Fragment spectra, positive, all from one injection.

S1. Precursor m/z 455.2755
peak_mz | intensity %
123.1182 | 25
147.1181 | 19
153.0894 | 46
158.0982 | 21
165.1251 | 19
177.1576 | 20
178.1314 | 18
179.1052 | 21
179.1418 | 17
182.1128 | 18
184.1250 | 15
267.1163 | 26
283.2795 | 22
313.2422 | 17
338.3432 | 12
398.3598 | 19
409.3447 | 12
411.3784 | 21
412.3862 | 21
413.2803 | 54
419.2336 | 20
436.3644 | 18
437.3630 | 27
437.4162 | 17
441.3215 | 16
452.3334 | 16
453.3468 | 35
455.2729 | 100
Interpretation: Best ion formula, uncertain: C26H40NaO5+. Another ion of the same compound would help confirm this. tR 8.2 min.

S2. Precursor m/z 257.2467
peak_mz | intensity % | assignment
87.0460 | 1 | 
95.0896 | 1 | 
97.1012 | 1 | C7H13+
103.0765 | 3 | C5H11O2+
104.0768 | 1 | 
109.1021 | 1 | C8H13+
115.0730 | 1 | 
117.0888 | 1 | 
139.1090 | 1 | 
191.1835 | 1 | 
201.1796 | 1 | 
211.1946 | 1 | 
212.0045 | 1 | 
223.2037 | 1 | C15H27O+ loss of CH6O
229.2156 | 11 | C14H29O2+ loss of C2H4
230.2178 | 1 | 
241.1159 | 1 | 
247.2241 | 2 | 
248.2243 | 1 | 
257.2470 | 100 | C16H33O2+ precursor
Interpretation: Likely Ethyl myristate, CCCCCCCCCCCCCC(=O)OCC or a close isomer (C16H32O2, [M+H]+). Likely class: Fatty Acyls. tR 8.2 min.
Candidates for C16H32O2 [M+H]+, with the chance of each: 0.33 Ethyl myristate, CCCCCCCCCCCCCC(=O)OCC | 0.67 none of these

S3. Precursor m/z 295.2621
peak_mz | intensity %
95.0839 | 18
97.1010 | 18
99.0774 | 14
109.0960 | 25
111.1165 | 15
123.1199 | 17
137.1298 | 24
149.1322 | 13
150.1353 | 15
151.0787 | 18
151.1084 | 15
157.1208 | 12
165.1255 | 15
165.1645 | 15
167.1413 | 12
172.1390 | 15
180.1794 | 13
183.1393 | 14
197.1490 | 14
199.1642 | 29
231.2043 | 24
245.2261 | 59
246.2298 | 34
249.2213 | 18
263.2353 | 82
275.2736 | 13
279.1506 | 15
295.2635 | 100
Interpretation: Ion formula C19H35O2+; adduct and structure open. tR 8.2 min.

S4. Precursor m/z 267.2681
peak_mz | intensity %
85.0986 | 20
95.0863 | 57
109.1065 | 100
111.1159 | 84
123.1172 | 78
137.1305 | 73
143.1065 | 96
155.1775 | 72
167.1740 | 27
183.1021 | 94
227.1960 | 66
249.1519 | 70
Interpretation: Best ion formula, uncertain: C18H35O+. tR 8.2 min.

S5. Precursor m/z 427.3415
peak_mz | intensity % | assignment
83.0503 | 10 | C5H7O+
95.0520 | 11 | 
95.0858 | 20 | C7H11+
97.0647 | 24 | C6H9O+
103.0678 | 10 | 
105.0678 | 13 | 
109.0999 | 11 | C8H13+
125.0584 | 100 | C7H9O2+
137.0970 | 11 | C9H13O+
143.0698 | 77 | C7H11O3+
144.0681 | 20 | 
153.1587 | 9 | 
206.2024 | 9 | 
237.2306 | 14 | 
267.2637 | 44 | 
268.2717 | 13 | 
269.2732 | 11 | 
283.2420 | 10 | 
307.1557 | 14 | 
324.3181 | 10 | 
325.2869 | 12 | C24H37+
325.3277 | 12 | 
409.3284 | 34 | C25H45O4+ loss of H2O
410.3401 | 22 | 
425.2028 | 11 | 
425.2831 | 10 | 
425.3727 | 15 | 
427.3448 | 86 | C25H47O5+ precursor
Interpretation: Best ion formula, uncertain: C25H47O5+. tR 8.3 min.
Candidates for C25H46O5 [M+H]+, with the chance of each: 0.10 CCCCCCCCCCCCCCCCOC(=O)C1CC(O)CCC1C(=O)OC | 0.04 7-octadecanoyloxy-7-oxoheptanoic acid, CCCCCCCCCCCCCCCCCC(=O)OC(=O)CCCCCC(=O)O | 0.86 none of these

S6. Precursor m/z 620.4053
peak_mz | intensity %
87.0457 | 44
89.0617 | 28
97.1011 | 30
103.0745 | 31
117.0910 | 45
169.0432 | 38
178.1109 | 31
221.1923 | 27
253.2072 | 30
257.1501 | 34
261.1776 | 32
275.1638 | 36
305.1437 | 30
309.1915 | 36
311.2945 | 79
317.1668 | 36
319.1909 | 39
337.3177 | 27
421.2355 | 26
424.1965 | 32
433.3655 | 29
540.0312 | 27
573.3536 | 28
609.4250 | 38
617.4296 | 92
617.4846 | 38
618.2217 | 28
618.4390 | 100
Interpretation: By mass alone: 97.1011 C7H13+. No formula scored well. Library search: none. tR 8.3 min.

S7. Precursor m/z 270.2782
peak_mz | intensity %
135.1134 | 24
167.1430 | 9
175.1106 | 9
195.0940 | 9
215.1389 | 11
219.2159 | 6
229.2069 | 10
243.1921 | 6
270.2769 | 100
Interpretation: Ion formula C17H36NO+; adduct and structure open. A better scan would help confirm this. tR 8.3 min.

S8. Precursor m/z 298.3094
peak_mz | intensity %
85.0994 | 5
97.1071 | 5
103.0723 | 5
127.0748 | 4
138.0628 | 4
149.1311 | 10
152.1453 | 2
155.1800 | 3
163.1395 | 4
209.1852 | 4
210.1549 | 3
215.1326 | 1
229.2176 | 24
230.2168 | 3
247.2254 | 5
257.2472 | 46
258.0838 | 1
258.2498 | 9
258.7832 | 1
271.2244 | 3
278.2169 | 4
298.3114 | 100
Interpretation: Best ion formula, uncertain: C19H40NO+. tR 8.3 min.

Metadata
Source: Homo sapiens
Instrument: maXis
Preparation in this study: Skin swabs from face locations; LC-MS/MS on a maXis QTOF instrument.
Time: day 1, 24 hours after first use
Treatment: Colgate facial cleanser
Material: facial skin swab
Dataset: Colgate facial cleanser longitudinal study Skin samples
